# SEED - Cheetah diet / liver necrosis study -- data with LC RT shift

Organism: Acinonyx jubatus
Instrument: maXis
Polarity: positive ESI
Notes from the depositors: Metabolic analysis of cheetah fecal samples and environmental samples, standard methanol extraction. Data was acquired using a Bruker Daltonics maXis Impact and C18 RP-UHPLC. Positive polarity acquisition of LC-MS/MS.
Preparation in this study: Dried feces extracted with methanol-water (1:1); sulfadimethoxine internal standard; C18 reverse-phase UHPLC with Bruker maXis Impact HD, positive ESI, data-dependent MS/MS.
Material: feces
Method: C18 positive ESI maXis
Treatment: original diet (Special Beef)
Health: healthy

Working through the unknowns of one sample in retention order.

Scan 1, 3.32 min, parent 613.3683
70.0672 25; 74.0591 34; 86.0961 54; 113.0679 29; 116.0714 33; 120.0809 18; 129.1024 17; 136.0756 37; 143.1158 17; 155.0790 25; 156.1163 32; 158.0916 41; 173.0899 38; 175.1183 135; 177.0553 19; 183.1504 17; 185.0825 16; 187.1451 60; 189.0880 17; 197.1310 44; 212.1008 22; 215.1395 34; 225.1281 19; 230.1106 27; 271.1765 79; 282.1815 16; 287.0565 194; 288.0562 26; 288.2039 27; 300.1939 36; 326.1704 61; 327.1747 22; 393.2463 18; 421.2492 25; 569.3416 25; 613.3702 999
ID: By mass alone: 158.0916 C6H12N3O2+, 136.0756 C8H10NO+, 129.1024 C6H13N2O+, 120.0809 C8H10N+, 86.0961 C5H12N+, 74.0591 C3H8NO+.

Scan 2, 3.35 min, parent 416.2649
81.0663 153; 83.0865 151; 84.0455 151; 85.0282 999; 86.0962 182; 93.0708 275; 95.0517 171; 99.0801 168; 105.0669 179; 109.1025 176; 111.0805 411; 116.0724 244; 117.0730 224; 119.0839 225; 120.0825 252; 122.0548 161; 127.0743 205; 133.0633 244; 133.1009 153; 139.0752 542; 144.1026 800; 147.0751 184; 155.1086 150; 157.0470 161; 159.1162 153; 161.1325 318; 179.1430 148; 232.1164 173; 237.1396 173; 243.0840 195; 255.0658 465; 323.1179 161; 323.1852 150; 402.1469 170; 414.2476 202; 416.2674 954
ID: By mass alone: 161.1325 C12H17+, 159.1162 C12H15+, 133.1009 C10H13+, 111.0805 C7H11O+, 99.0801 C6H11O+, 86.0962 C5H12N+, 85.0282 C4H5O2+.

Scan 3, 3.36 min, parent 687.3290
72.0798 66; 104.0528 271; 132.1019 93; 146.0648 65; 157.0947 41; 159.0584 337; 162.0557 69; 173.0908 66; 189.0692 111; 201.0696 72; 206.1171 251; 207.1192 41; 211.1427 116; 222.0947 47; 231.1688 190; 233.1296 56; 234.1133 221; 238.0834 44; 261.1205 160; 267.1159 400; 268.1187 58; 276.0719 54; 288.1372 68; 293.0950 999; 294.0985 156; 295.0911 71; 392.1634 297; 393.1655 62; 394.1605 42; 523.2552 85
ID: By mass alone: 173.0908 C7H13N2O3+, 132.1019 C6H14NO2+, 72.0798 C4H10N+.

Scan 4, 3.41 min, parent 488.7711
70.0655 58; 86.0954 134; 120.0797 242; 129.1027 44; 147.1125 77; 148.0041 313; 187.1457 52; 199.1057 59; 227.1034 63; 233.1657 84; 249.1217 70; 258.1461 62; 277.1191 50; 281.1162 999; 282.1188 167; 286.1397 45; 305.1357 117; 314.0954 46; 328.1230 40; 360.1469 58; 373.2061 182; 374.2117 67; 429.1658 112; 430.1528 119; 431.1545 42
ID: By mass alone: 147.1125 C6H15N2O2+, 120.0797 C8H10N+, 86.0954 C5H12N+, 70.0655 C4H8N+.

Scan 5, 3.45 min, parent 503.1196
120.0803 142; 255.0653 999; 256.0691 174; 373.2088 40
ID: By mass alone: 120.0803 C8H10N+. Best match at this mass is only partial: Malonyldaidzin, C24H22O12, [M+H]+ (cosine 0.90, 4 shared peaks).

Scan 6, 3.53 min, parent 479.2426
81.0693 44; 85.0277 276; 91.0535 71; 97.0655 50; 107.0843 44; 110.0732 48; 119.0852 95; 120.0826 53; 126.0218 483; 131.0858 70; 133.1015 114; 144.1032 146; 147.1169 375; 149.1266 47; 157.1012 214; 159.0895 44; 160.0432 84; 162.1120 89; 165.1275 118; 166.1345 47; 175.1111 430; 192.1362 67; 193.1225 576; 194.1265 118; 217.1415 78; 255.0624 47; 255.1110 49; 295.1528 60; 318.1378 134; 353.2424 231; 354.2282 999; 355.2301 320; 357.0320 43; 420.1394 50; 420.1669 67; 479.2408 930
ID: By mass alone: 165.1275 C11H17O+, 162.1120 C7H16NO3+, 157.1012 C12H13+, 147.1169 C11H15+, 133.1015 C10H13+, 131.0858 C10H11+, 119.0852 C9H11+, 91.0535 C7H7+, 85.0277 C4H5O2+.

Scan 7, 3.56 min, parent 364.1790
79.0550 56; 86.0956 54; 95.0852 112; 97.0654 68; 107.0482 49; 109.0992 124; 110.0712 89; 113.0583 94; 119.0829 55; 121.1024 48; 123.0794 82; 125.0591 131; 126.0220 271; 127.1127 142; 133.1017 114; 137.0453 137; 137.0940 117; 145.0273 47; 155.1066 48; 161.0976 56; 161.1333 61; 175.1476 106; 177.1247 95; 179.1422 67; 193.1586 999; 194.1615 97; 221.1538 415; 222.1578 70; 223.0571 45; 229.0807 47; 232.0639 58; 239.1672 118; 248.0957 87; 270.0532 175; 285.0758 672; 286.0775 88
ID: By mass alone: 137.0453 C5H5N4O+, 95.0852 C7H11+, 86.0956 C5H12N+.

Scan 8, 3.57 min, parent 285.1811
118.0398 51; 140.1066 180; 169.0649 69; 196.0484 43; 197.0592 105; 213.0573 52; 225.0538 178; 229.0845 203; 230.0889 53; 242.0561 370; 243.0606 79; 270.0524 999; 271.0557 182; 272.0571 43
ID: Ion formula C14H25N2O4+; adduct and structure open. A better scan would help confirm this. Some main peaks are unassigned, so the spectrum may be mixed.

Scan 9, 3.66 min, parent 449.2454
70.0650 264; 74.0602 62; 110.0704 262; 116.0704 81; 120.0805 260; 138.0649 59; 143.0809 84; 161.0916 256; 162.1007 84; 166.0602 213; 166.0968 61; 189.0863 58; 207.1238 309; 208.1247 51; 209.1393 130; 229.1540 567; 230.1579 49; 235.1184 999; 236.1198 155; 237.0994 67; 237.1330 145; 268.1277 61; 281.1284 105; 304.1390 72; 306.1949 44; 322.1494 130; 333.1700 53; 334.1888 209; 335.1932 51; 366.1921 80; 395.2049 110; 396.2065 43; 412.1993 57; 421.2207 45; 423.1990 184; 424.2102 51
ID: Probably not a sample metabolite as such: magnesium adduct ion, MgC17H37N4O8+.

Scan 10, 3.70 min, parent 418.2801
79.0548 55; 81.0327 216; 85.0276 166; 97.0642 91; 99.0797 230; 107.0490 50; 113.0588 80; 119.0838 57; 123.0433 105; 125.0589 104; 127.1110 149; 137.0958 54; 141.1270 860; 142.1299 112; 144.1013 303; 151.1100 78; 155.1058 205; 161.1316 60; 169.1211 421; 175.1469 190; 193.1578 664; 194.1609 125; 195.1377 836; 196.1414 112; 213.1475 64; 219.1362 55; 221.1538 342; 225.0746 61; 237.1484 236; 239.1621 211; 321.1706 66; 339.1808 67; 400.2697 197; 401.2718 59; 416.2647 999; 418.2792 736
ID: Best ion formula, uncertain: C21H40NO7+.
Peak assignments: 79.0548 C6H7+ | 81.0327 C5H5O+ | 85.0276 C4H5O2+ | 97.0642 C6H9O+ | 99.0797 C6H11O+ | 107.0490 C7H7O+ | 113.0588 C6H9O2+ | 123.0433 C7H7O2+ | 125.0589 C7H9O2+ | 127.1110 C8H15O+ | 137.0958 C9H13O+ | 141.1270 C9H17O+ | 144.1013 C7H14NO2+ | 155.1058 C9H15O2+ | 161.1316 C12H17+ | 169.1211 C10H17O2+ | 175.1469 C13H19+ | 193.1578 C13H21O+ | 195.1377 C12H19O2+ | 213.1475 C12H21O3+ | 219.1362 C14H19O2+ | 221.1538 C14H21O2+ | 225.0746 C11H13O5+ | 400.2697 C21H38NO6+ (H2O lost) | 418.2792 C21H40NO7+ precursor

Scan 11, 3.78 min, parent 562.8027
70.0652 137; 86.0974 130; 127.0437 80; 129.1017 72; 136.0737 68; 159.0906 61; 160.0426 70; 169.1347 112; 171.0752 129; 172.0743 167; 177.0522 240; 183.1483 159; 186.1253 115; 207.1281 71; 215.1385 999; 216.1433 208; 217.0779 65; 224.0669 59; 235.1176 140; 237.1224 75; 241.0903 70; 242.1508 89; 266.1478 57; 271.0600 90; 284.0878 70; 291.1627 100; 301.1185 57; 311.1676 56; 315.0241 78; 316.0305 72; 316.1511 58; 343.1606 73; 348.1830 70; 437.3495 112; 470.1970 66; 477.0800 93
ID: By mass alone: 171.0752 C7H11N2O3+, 159.0906 C10H11N2+, 129.1017 C6H13N2O+, 70.0652 C4H8N+.

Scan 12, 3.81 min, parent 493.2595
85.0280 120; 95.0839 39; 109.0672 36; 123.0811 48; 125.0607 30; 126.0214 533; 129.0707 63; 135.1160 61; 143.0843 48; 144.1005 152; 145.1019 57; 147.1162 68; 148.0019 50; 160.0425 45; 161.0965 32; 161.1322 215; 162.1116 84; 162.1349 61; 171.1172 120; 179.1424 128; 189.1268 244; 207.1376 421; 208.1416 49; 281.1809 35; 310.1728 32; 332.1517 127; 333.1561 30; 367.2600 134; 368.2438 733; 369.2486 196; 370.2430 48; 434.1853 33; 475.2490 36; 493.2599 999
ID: By mass alone: 161.1322 C12H17+, 147.1162 C11H15+, 143.0843 C11H11+, 135.1160 C10H15+, 85.0280 C4H5O2+.

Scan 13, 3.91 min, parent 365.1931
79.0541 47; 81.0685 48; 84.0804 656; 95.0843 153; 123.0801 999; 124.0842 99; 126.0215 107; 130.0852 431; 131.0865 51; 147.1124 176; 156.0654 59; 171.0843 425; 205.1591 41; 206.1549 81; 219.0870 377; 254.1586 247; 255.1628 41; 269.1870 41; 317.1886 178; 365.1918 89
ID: C16H33N2O3S2+; most likely C16H32N2O3S2 as [M+H]+. No structure assigned.
Possible structures for C16H32N2O3S2 [M+H]+ (probability): CSCCC(CCCCC(=O)NCCCCC(N)C(=O)O)SC (in silico) (0.18) | something else (0.82)
Peak assignments: 79.0541 C6H7+ | 84.0804 C5H10N+ | 95.0843 C7H11+ | 123.0801 C8H11O+ | 126.0215 C2H8NO3S+ | 130.0852 C6H12NO2+ | 147.1124 C6H15N2O2+ | 156.0654 C7H10NO3+ | 219.0870 C10H19OS2+ | 317.1886 C15H29N2O3S+ (CH4S lost) | 365.1918 C16H33N2O3S2+ precursor

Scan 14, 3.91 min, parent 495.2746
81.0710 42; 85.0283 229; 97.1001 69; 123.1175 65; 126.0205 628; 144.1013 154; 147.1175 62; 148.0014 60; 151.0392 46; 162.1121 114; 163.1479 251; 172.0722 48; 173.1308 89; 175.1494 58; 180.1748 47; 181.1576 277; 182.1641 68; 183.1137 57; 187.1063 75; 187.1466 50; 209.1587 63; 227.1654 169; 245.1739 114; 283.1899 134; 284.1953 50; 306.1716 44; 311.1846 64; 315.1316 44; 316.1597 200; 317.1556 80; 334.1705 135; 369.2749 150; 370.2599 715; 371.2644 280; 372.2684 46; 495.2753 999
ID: By mass alone: 163.1479 C12H19+, 162.1121 C7H16NO3+, 144.1013 C7H14NO2+, 85.0283 C4H5O2+.

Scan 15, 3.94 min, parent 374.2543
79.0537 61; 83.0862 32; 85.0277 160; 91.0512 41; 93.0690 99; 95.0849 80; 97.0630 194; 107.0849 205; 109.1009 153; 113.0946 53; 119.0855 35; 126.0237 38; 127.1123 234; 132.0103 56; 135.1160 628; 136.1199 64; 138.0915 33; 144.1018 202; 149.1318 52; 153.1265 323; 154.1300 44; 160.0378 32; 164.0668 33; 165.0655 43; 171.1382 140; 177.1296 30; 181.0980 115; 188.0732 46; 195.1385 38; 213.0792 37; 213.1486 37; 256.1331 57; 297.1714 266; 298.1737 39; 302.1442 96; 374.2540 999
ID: C19H36NO6+; most likely C19H35NO6 as [M+H]+. No structure assigned.
Possible structures for C19H35NO6 [M+H]+ (probability): CCCCCC(O)C1CCC(CC(=O)OC(CC(=O)[O-])C[N+](C)(C)C)O1 (in silico) (0.12) | something else (0.88)
Peak assignments: 79.0537 C6H7+ | 83.0862 C6H11+ | 85.0277 C4H5O2+ | 93.0690 C7H9+ | 95.0849 C7H11+ | 107.0849 C8H11+ | 109.1009 C8H13+ | 119.0855 C9H11+ | 127.1123 C8H15O+ | 135.1160 C10H15+ | 138.0915 C8H12NO+ | 144.1018 C7H14NO2+ | 149.1318 C11H17+ | 153.1265 C10H17O+ | 171.1382 C10H19O2+ | 213.1486 C12H21O3+ | 374.2540 C19H36NO6+ precursor

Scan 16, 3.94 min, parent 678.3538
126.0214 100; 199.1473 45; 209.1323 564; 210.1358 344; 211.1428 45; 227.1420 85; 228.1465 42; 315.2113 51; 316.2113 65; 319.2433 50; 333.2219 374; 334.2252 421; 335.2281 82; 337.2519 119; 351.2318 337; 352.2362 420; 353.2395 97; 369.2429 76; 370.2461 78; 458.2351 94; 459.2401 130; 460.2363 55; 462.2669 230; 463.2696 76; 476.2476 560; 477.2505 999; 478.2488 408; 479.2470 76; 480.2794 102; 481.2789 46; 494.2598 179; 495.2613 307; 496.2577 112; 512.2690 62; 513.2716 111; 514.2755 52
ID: Best ion formula, uncertain: C32H56NO12S+. A better scan would help confirm this.
Possible structures for C32H55NO12S [M+H]+ (probability): CC(CCC(=O)NCCS(=O)(=O)O)C1CCC2C3C(O)CC4CC(OC5OC(CO)C(O)C(O)C5O)CCC4(C)C3CC(O)C12C (0.23) | something else (0.77)
Peak assignments: 126.0214 C2H8NO3S+ | 199.1473 C15H19+ | 209.1323 C16H17+ | 227.1420 C16H19O+ | 316.2113 C16H30NO5+ | 319.2433 C21H35S+ | 337.2519 C24H33O+ | 351.2318 C24H31O2+ | 458.2351 C22H36NO9+ | 462.2669 C22H40NO9+ | 476.2476 C22H38NO10+ | 477.2505 C23H41O8S+ | 479.2470 C22H39O11+ | 480.2794 C22H42NO10+ | 481.2789 C26H41O8+ | 494.2598 C22H40NO11+ | 495.2613 C23H43O9S+ | 496.2577 C22H42NO9S+ | 512.2690 C22H42NO12+ | 513.2716 C23H45O10S+
